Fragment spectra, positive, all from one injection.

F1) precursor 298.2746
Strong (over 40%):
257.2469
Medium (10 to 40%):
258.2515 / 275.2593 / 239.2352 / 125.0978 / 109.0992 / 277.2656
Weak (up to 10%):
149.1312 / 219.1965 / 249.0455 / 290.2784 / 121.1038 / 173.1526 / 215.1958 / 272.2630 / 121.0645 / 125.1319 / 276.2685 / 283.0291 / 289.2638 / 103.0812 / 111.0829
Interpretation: Tentative composition C18H36NO2+. Observed at 1.3 min.

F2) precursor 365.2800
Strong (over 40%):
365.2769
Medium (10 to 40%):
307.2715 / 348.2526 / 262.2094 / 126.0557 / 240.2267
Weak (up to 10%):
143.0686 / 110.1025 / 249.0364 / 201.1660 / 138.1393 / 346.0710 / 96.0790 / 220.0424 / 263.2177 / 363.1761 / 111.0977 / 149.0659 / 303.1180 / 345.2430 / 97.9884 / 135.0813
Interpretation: Tentative composition C19H38N2NaO3+. A better scan would help confirm this. Observed at 4.6 min.

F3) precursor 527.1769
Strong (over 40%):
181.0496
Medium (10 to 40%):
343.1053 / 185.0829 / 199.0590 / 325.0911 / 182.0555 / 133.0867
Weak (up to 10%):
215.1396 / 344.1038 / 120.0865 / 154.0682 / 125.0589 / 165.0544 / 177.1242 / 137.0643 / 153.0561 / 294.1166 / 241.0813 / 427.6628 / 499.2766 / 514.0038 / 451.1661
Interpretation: Ion C24H31O13+, likely [M+H]+ of C24H30O13; structure open. Observed at 3.2 min.
Structure candidates for C24H30O13 [M+H]+, most likely first: COc1cc(C(=O)OCC2OC(Oc3cc(OC)c(OC)c(OC)c3)C(O)C(O)C2O)cc(OC)c1O (31%) | COc1cc(OC)c(OC2OC(COC(=O)c3cc(OC)c(O)c(OC)c3)C(O)C(O)C2O)c(OC)c1 (in silico) (4%) | not listed (65%)

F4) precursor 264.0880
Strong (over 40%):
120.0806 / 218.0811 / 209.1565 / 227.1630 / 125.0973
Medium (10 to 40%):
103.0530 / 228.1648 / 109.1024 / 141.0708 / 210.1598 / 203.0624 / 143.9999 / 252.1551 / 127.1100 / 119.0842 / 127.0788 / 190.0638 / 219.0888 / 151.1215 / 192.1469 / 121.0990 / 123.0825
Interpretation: Tentative composition C13H14NO5+. A better scan would help confirm this. Some main peaks are unassigned, so the spectrum may be mixed. Observed at 2.9 min.

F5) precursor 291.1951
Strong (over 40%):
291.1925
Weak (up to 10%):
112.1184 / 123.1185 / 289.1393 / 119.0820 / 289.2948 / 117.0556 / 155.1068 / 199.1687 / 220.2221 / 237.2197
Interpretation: Ion formula C16H28NaO3+; adduct and structure open. Another ion of the same compound would help confirm this. Observed at 6.0 min.

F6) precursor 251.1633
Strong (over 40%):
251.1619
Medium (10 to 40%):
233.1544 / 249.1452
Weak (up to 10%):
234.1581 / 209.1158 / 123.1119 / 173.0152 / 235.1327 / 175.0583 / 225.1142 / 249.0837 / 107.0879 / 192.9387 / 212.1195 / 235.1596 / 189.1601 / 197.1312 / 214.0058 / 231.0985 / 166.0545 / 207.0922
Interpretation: Tentative composition C15H23O3+. A better scan would help confirm this. Observed at 3.8 min.

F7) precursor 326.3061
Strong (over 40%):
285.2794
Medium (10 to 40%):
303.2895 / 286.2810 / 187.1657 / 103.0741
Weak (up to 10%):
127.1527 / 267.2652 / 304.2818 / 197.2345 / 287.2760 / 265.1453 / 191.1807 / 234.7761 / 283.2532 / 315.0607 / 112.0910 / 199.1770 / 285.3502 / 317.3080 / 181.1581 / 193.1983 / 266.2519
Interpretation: Tentative composition C20H40NO2+. Observed at 0.9 min.

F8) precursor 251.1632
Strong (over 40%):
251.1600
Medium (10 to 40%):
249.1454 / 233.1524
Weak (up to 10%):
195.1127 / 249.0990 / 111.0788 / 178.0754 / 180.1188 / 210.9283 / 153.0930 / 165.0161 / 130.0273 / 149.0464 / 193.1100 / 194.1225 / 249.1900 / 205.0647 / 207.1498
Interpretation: Tentative composition C15H23O3+. A better scan would help confirm this. Observed at 3.8 min.

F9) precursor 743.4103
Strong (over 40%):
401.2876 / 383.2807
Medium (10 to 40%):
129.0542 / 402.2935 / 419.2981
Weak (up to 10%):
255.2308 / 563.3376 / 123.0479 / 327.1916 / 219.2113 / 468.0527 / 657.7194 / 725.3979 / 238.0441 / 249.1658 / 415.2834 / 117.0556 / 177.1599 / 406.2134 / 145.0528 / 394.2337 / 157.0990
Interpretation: Tentative composition C34H63O17+. Observed at 3.9 min.
Structure candidates for C34H62O17 [M+H]+, most likely first: CCCCCCCCCCCCCCCC(=O)OCC1OC(OC2C(CO)OC(OC3C(CO)OC(O)C(O)C3O)C(O)C2O)C(O)C(O)C1O (12%) | CCCCCCCCCCCCCCCC(=O)OCC1OC(OCC2OC(OC3(CO)OC(CO)C(O)C3O)C(O)C(O)C2O)C(O)C(O)C1O (4%) | CCCCCCCCCCCCCCCC(=O)OCC1OC(O)C(O)C(O)C1OC1OC(CO)C(OC2OC(CO)C(O)C(O)C2O)C(O)C1O (3%) | not listed (81%)

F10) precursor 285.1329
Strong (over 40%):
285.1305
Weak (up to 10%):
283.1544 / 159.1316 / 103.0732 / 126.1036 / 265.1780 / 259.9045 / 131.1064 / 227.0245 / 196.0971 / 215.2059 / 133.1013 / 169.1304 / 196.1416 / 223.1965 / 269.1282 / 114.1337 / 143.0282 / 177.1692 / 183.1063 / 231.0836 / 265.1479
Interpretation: Tentative composition C12H22NaO6+. Another ion of the same compound would help confirm this. Observed at 2.9 min.

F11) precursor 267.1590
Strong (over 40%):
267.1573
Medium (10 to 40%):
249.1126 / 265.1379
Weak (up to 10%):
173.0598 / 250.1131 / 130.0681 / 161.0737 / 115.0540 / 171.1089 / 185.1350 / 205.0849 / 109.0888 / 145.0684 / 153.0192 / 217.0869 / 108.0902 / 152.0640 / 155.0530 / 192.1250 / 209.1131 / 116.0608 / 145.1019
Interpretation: Tentative composition C15H23O4+. A better scan would help confirm this. Observed at 2.7 min.

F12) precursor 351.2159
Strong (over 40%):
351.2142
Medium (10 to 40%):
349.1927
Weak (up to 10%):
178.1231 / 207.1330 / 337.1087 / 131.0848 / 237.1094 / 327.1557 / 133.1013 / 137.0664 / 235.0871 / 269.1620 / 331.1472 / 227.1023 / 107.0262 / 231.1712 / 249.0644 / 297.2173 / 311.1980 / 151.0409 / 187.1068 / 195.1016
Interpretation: Tentative composition C18H32NaO5+. Another ion of the same compound would help confirm this. Observed at 3.7 min.

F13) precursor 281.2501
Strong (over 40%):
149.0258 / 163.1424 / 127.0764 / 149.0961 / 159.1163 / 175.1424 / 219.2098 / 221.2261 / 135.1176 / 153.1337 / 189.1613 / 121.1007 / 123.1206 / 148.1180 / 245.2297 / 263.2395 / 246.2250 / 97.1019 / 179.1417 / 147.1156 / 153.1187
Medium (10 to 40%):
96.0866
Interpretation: Tentative composition C18H33O2+. Some main peaks are unassigned, so the spectrum may be mixed. Observed at 6.2 min.

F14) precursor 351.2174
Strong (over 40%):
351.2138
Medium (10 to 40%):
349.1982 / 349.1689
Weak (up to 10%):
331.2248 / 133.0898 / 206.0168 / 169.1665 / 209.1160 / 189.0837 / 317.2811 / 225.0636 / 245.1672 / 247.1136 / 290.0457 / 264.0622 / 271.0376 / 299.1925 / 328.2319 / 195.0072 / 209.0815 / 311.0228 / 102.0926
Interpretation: Tentative composition C18H32NaO5+. Another ion of the same compound would help confirm this. Observed at 3.7 min.

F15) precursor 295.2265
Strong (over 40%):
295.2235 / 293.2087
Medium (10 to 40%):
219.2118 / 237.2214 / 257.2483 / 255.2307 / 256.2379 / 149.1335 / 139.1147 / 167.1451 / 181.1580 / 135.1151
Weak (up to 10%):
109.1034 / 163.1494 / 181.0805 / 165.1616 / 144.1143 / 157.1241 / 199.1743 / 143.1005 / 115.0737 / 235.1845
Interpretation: Tentative composition C18H31O3+. Observed at 5.8 min.

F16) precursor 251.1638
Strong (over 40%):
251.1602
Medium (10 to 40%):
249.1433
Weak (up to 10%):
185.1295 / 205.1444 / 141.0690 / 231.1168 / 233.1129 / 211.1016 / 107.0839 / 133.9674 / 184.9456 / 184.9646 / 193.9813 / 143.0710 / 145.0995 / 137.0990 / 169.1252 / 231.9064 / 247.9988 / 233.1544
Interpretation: Tentative composition C15H23O3+. A better scan would help confirm this. Observed at 3.8 min.

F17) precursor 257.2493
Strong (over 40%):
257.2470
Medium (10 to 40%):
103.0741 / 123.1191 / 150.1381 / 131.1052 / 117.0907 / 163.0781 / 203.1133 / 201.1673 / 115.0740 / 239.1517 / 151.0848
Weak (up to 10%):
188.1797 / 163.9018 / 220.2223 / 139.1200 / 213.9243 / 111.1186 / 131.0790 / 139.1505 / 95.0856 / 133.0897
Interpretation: Tentative composition C16H33O2+. A better scan would help confirm this. Observed at 1.0 min.

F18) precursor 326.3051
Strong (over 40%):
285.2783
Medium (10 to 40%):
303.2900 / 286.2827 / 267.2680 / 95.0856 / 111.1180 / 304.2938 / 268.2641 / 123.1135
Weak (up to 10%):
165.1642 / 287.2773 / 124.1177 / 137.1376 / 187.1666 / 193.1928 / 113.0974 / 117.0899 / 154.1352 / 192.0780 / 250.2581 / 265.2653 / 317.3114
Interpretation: Tentative composition C20H40NO2+. A better scan would help confirm this. Observed at 1.8 min.
Structure candidates for C20H36O2 [M+NH4]+, most likely first: Sclareol, C=CC(C)(O)CCC1C(C)(O)CCC2C(C)(C)CCCC21C (16%) | not listed (84%)

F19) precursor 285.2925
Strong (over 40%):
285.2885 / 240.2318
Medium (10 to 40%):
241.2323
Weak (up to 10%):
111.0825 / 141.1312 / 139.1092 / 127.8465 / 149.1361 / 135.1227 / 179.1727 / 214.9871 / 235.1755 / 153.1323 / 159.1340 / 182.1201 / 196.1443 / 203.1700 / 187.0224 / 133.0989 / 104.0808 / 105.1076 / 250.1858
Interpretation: Tentative composition C17H37N2O+. A better scan would help confirm this. Observed at 4.5 min.
Structure candidates for C17H36N2O [M+H]+, most likely first: N-[2-(dimethylamino)ethyl]tridecanamide, CCCCCCCCCCCCC(=O)NCCN(C)C (9%) | N-[3-(Dimethylamino)propyl]dodecanamide, CCCCCCCCCCCC(=O)NCCCN(C)C (8%) | N-[3-(ethylamino)propyl]dodecanamide, CCCCCCCCCCCC(=O)NCCCNCC (4%) | not listed (79%)

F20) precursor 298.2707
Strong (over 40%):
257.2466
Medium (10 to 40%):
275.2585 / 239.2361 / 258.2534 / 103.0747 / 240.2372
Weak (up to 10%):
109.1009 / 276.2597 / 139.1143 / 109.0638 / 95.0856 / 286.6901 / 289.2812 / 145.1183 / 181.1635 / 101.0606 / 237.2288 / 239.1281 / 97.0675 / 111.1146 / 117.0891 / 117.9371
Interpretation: Tentative composition C18H36NO2+. A better scan would help confirm this. Observed at 1.6 min.

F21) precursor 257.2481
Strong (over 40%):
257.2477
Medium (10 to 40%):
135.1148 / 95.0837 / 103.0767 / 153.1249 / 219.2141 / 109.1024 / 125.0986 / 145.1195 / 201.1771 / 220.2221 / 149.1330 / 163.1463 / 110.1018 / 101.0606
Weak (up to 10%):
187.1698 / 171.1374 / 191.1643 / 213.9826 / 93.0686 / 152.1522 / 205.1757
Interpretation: Tentative composition C16H33O2+. Observed at 1.1 min.

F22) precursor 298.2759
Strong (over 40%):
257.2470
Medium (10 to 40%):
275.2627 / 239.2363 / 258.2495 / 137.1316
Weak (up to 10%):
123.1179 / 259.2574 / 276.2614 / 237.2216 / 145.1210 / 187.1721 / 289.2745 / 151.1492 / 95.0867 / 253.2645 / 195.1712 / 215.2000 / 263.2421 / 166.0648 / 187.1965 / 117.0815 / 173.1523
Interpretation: Tentative composition C18H36NO2+. Observed at 0.9 min.

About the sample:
Species: Homo sapiens
Acquired on: maXis
Study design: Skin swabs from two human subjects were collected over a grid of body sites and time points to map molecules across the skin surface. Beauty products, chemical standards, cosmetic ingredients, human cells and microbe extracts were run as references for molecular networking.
Material: skin swab
Study: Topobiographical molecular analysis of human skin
